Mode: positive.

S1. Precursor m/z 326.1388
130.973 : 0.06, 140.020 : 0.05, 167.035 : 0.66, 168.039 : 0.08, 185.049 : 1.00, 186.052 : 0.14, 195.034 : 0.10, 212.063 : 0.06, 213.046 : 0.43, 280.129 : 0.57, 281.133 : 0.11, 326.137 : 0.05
Best ion formula, uncertain: C19H20NO4+. Retention time: 277 s.

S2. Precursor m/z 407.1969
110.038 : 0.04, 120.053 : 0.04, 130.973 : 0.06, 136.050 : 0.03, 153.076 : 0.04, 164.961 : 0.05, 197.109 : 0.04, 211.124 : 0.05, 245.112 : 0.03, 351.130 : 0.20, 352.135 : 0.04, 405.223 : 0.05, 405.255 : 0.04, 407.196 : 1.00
Fragments with one fitting formula: 136.050 C6H6N3O+. Formula: undetermined. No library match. Retention time: 245 s.

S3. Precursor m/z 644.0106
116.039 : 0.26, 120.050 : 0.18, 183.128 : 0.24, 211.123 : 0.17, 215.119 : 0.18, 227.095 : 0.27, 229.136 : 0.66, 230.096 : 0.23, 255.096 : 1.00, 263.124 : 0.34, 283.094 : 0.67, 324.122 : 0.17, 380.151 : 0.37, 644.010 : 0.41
Formula: undetermined. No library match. Retention time: 234 s.

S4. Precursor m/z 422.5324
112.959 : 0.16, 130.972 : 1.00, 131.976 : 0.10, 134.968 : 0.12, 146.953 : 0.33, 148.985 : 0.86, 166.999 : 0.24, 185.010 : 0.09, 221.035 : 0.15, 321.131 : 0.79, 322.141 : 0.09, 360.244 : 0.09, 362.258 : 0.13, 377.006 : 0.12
Reads as inorganic or metal-containing ion. This scan alone may not settle the call. Retention time: 313 s.

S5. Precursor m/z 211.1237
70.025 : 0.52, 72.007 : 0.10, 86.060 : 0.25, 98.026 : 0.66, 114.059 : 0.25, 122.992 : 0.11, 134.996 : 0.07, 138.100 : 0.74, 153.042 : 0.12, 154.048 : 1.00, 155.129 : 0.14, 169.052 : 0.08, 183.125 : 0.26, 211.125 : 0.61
Formula: undetermined. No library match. Retention time: 231 s.

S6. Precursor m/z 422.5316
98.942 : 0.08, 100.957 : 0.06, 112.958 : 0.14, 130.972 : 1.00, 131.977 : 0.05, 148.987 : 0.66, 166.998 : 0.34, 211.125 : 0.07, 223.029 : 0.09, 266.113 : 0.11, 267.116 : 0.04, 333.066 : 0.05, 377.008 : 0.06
Reads as inorganic or metal-containing ion. Retention time: 275 s.

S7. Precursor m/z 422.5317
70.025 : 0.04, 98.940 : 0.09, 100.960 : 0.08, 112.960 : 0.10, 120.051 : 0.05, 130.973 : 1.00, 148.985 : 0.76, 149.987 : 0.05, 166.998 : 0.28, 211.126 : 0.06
Reads as inorganic or metal-containing ion. Retention time: 242 s.

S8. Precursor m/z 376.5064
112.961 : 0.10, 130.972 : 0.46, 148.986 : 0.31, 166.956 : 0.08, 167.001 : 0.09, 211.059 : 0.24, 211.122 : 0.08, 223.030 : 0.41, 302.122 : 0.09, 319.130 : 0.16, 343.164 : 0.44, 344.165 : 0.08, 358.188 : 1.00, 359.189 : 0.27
Reads as inorganic or metal-containing ion. This scan alone may not settle the call. Retention time: 275 s.

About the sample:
Organism or sample type: Staphylococcus sp.
Instrument: impact HD
Study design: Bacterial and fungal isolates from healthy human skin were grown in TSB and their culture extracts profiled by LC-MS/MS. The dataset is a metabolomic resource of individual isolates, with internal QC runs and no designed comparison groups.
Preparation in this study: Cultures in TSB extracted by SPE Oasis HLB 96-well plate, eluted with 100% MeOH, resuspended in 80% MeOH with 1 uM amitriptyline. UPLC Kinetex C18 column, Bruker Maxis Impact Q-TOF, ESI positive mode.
Setting: human skin isolate
Extract: SPE HLB, 100% MeOH elution
Medium: TSB
Material: culture extract of skin isolate
Project: Human Skin Microbiome Isolates
